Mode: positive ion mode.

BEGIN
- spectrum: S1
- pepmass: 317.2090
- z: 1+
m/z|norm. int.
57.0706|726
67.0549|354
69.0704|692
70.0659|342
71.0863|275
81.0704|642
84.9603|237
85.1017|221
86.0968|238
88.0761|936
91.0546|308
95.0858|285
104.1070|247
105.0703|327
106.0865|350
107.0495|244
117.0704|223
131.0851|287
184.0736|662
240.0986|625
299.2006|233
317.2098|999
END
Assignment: Precursor loses H2O to 299.2006. By mass alone: 117.0704 C9H9+, 106.0865 C4H12NO2+, 105.0703 C8H9+, 104.1070 C5H14NO+, 95.0858 C7H11+, 91.0546 C7H7+, 88.0761 C4H10NO+, 86.0968 C5H12N+, 85.1017 C6H13+, 81.0704 C6H9+, 71.0863 C5H11+, 70.0659 C4H8N+, 69.0704 C5H9+, 67.0549 C5H7+, 57.0706 C4H9+. No confident formula. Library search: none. Retention 372 s.

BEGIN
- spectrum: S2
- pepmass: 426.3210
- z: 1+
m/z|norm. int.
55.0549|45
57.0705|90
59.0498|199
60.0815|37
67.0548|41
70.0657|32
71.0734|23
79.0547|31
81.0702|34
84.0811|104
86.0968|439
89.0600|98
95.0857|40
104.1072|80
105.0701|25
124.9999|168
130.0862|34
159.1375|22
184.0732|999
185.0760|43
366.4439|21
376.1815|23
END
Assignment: By mass alone: 104.1072 C5H14NO+, 89.0600 C4H9O2+, 86.0968 C5H12N+, 84.0811 C5H10N+, 59.0498 C3H7O+, 57.0705 C4H9+. No confident formula. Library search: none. Retention 372 s.

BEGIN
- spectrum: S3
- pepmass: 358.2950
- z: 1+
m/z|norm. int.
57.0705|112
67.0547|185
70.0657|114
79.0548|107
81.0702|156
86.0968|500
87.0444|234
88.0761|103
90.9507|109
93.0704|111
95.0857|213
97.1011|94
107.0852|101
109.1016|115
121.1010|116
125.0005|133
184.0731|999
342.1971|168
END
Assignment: By mass alone: 109.1016 C8H13+, 97.1011 C7H13+, 95.0857 C7H11+, 93.0704 C7H9+, 88.0761 C4H10NO+, 87.0444 C4H7O2+, 86.0968 C5H12N+, 81.0702 C6H9+, 79.0548 C6H7+, 70.0657 C4H8N+, 67.0547 C5H7+, 57.0705 C4H9+. No confident formula. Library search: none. Retention 372 s.

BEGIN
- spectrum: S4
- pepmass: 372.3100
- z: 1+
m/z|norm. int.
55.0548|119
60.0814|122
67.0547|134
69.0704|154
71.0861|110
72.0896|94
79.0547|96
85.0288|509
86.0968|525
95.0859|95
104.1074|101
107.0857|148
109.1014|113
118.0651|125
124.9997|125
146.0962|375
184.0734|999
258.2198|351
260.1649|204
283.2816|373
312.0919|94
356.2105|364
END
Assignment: By mass alone: 109.1014 C8H13+, 107.0857 C8H11+, 104.1074 C5H14NO+, 95.0859 C7H11+, 86.0968 C5H12N+, 85.0288 C4H5O2+, 79.0547 C6H7+, 71.0861 C5H11+, 69.0704 C5H9+, 67.0547 C5H7+, 60.0814 C3H10N+, 55.0548 C4H7+. No confident formula. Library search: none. Retention 372 s.

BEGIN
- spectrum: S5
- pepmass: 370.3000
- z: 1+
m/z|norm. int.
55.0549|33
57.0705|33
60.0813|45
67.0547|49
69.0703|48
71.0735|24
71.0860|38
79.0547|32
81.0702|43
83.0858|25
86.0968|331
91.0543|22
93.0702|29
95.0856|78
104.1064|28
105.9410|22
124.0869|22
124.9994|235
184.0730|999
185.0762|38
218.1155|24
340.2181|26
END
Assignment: By mass alone: 95.0856 C7H11+, 86.0968 C5H12N+. No confident formula. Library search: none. Retention 372 s.

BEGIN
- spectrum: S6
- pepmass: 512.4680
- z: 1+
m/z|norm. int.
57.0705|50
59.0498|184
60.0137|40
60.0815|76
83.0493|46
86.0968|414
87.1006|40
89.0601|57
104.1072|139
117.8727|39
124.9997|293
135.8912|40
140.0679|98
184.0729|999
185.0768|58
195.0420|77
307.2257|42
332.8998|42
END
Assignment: By mass alone: 104.1072 C5H14NO+, 89.0601 C4H9O2+, 86.0968 C5H12N+, 60.0815 C3H10N+, 59.0498 C3H7O+. No confident formula. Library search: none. Retention 372 s.

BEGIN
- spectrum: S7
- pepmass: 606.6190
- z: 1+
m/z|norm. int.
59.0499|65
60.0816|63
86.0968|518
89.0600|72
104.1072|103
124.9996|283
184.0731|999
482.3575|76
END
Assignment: By mass alone: 104.1072 C5H14NO+, 89.0600 C4H9O2+, 86.0968 C5H12N+, 60.0816 C3H10N+, 59.0499 C3H7O+. No confident formula. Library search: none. Retention 373 s.

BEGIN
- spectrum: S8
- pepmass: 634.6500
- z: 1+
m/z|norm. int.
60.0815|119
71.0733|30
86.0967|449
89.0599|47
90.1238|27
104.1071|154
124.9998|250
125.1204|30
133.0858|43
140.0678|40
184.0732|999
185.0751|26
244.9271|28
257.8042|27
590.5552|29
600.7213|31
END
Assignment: By mass alone: 104.1071 C5H14NO+, 86.0967 C5H12N+, 60.0815 C3H10N+. No confident formula. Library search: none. Retention 373 s.

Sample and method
Species: Papio
Acquired on: Q Exactive
Preparation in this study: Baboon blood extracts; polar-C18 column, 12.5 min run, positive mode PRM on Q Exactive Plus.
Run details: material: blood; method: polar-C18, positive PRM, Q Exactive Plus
Dataset: Massive UTEP BB Pos PRM 04192019
